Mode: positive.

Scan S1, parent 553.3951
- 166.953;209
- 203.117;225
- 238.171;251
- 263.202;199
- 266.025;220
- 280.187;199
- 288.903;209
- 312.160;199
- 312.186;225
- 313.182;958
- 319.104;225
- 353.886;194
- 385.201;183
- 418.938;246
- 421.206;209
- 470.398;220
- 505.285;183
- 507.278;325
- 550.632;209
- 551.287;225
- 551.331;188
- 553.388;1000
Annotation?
Tentative composition C30H58NaO5S+. Another ion of the same compound would help confirm this. Some main peaks are unassigned, so the spectrum may be mixed. Elutes at 412 s.

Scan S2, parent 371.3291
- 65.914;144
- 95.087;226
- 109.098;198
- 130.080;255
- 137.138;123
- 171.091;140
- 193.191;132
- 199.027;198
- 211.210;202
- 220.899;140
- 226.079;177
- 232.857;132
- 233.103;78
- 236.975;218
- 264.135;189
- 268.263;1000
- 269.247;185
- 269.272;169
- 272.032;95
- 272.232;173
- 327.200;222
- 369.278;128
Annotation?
Tentative composition C21H43N2O3+. Elutes at 308 s.

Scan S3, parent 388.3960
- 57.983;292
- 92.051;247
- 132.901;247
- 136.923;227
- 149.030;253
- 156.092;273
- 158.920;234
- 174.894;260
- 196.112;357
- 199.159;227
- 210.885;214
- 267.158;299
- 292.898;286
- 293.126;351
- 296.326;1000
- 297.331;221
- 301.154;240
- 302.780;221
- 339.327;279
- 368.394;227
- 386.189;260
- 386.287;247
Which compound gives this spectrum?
Tentative composition C27H50N+. Some main peaks are unassigned, so the spectrum may be mixed. Elutes at 403 s.

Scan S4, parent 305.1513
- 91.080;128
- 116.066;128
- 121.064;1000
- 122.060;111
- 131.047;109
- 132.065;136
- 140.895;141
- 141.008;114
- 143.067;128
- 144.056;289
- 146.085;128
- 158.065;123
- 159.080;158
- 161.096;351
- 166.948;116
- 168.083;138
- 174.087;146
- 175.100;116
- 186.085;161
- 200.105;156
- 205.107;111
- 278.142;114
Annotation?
Tentative composition C19H22NaO2+. Another ion of the same compound would help confirm this. Some main peaks are unassigned, so the spectrum may be mixed. Elutes at 237 s.

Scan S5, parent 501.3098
- 97.028;569 <C5H5O2+>
- 111.043;838 <C6H7O2+>
- 111.081;1000 <C7H11O+>
- 113.060;617 <C6H9O2+>
- 117.068;605 <C9H9+>
- 121.062;892
- 123.041;461
- 124.050;599
- 135.076;635
- 139.037;557 <C7H7O3+>
- 141.089;712 <C8H13O2+>
- 145.102;539 <C11H13+>
- 147.079;569 <C10H11O+>
- 153.052;467
- 177.088;587
- 179.070;575 <C10H11O3+>
- 191.104;754 <C12H15O2+>
- 205.086;551 <C12H13O3+>
- 209.117;736 <C12H17O3+>
- 219.144;575
- 227.127;707 <C12H19O4+>
- 265.147;545
Best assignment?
Tentative composition C26H45O9+. Confidence 0.58. Elutes at 256 s.
Possible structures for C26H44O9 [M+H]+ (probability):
- CC(=CC(=O)OCCCCCCCCC(=O)O)CC1OCC2CC(O)C(C(C)C(C)O)OC2C1O, p=0.16
- Mupirocin, CC(=CC(=O)OCCCCCCCCC(=O)O)CC1OCC(CC2OC2C(C)C(C)O)C(O)C1O, p=0.11
- CC(=CC(=O)OCCCCCCCCC(=O)O)CC1OCC2CC(C(O)C(C)C(C)O)OC2C1O, p=0.07
- CC(=CC(=O)OCCCCCCCCC(=O)O)CC1OCC(CC2OC(C)C(C)C2O)C(O)C1O, p=0.05
- none of these, p=0.61

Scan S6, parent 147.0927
- 69.908;130
- 91.057;88
- 92.064;149
- 95.959;108
- 102.032;98
- 104.050;516 <C7H6N+ (loss of C2H5N)>
- 105.058;117
- 106.070;112
- 116.904;115
- 117.053;112
- 118.066;303 <C8H8N+ (loss of CH3N)>
- 119.069;132
- 120.080;636 <C8H10N+ (loss of HCN)>
- 121.082;183
- 122.071;46
- 130.060;103
- 131.059;1000 <C8H7N2+ (loss of CH4)>
- 132.065;536
- 133.075;227 <C8H9N2+ (loss of CH2)>
- 133.156;64
- 145.069;112
Which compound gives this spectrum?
[M+H]+ of C9H10N2; best candidate, uncertain: Dimethylbenzimidazole, Cc1cc2nc[nH]c2cc1C. Confidence 0.56. Elutes at 196 s.
Possible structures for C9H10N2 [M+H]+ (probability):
- Dimethylbenzimidazole, Cc1cc2nc[nH]c2cc1C, p=0.56
- none of these, p=0.44

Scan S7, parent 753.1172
- 238.125;256
- 260.971;190
- 299.882;180 <C3HCl2N3NaO6S+>
- 302.185;208
- 323.838;218
- 367.072;261
- 368.054;190
- 387.270;218
- 388.046;1000
- 389.041;284
- 390.038;469
- 406.063;559
- 407.055;194
- 410.027;185
- 425.900;213
- 434.947;242
- 505.052;185
- 601.922;199
- 622.969;190 <C24H14Cl2N6NaO5S2+ (loss of C8H18O)>
- 633.821;208
- 645.859;194
- 681.591;251
Best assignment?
Likely metolazone, Cc1ccccc1N1C(=O)c2cc(S(N)(=O)=O)c(Cl)cc2NC1C or a close isomer (C16H16ClN3O3S, [2M+Na]+). Another ion of the same compound would help confirm this. Confidence 0.77. Elutes at 242 s.

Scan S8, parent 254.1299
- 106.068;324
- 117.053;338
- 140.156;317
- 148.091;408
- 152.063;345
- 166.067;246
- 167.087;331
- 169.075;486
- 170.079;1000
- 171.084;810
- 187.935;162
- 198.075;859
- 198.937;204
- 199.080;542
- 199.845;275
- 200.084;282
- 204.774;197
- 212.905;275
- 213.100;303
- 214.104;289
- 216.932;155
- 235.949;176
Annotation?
Tentative composition C15H16N3O+. Another ion of the same compound would help confirm this. Some main peaks are unassigned, so the spectrum may be mixed. Elutes at 202 s.

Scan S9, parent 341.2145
- 61.073;125
- 105.067;249
- 119.084;383 <C9H11+>
- 129.068;120 <C10H9+>
- 132.056;131
- 133.065;363 <C9H9O+>
- 133.100;157 <C10H13+>
- 135.083;127
- 141.073;120
- 142.072;155
- 145.099;170 <C11H13+ (loss of C11H16O3)>
- 147.078;419
- 147.115;1000 <C11H15+ (loss of C11H14O3)>
- 148.123;118
- 155.086;136 <C12H11+ (loss of C10H18O3)>
- 157.097;146
- 159.081;150 <C11H11O+ (loss of C11H18O2)>
- 173.093;258
- 187.110;133 <C13H15O+ (loss of C9H14O2)>
- 197.126;153
- 253.194;213 <C19H25+ (loss of C3H4O3)>
- 281.193;333
Identity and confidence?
Tentative composition C22H29O3+. Confidence 0.86. Elutes at 348 s.
Possible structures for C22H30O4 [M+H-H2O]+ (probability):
- Cafestol acetate, CC(=O)OCC1(O)CC23CCC4c5ccoc5CCC4(C)C2CCC1C3, p=0.30
- none of these, p=0.70

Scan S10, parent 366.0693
- 93.965;208
- 105.119;185
- 112.875;226
- 117.057;204
- 120.063;181
- 126.993;181 <C6H4ClO+>
- 132.063;208
- 140.003;196
- 147.054;189 <C8H7N2O+>
- 151.016;306
- 160.031;219
- 161.067;185
- 168.195;302
- 170.966;215 <C7H4ClOS+ (loss of C9H13N3O2)>
- 178.005;317
- 179.015;770 <C9H7O2S+ (loss of C7H10ClN3O)>
- 196.006;309 <C8H6NO3S+ (loss of C8H11ClN2)>
- 197.092;204 <C9H13N2O3+ (loss of C7H4ClNS)>
- 211.002;200
- 253.058;226
- 258.991;1000
- 260.989;978 <C12H6ClN2OS+ (loss of C4H11NO2)>
What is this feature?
[M+H]+ of C16H16ClN3O3S, probably metolazone, Cc1ccccc1N1C(=O)c2cc(S(N)(=O)=O)c(Cl)cc2NC1C. Confidence 0.77. Elutes at 238 s.
Possible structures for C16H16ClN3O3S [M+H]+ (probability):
- metolazone, Cc1ccccc1N1C(=O)c2cc(S(N)(=O)=O)c(Cl)cc2NC1C, p=0.77
- Cc1ccccc1N1C(=O)c2cc(S(=O)ON)c(Cl)cc2NC1C, p=0.05
- Cc1cccc(N2C(=O)c3cc(S(N)(=O)=O)c(Cl)cc3NC2C)c1, p=0.04
- Cc1ccc(N2C(=O)c3cc(S(N)(=O)=O)c(Cl)cc3NC2C)cc1, p=0.04
- none of these, p=0.10

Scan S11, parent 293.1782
- 47.942;52
- 49.048;43
- 50.072;41
- 51.909;50
- 89.972;52
- 100.125;51
- 104.048;43 <C7H6N+ (loss of C11H15N3)>
- 116.977;53
- 118.065;43 <C8H8N+ (loss of C10H13N3)>
- 119.989;43
- 120.078;184
- 128.067;55
- 131.003;45
- 131.059;1000 <C8H7N2+ (loss of C10H14N2)>
- 132.063;84
- 132.965;43
- 141.066;54
- 163.122;508 <C10H15N2+ (loss of C8H6N2)>
- 164.125;87
- 202.105;48
- 208.160;46
- 214.039;48
Identity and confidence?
Ion C18H21N4+, likely [M+H]+ of C18H20N4; structure open. Likely class: Diazinanes. Confidence 0.81. Elutes at 196 s.
Possible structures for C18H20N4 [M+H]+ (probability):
- c1ccc(N2CCN(Cc3c[nH]c4ncccc34)CC2)cc1, p=0.38
- c1ccc(C2CCN(Cc3c[nH]c4ncccc34)CC2)nc1, p=0.04
- none of these, p=0.58

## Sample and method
MS platform: maXis
Preparation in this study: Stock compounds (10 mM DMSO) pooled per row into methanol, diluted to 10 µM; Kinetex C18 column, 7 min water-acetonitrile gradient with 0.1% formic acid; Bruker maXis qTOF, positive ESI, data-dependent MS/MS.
Run type: standard
Dose: 10 µM
Extract: methanol
Project: NIH Pharmacologically Active Library
MassIVE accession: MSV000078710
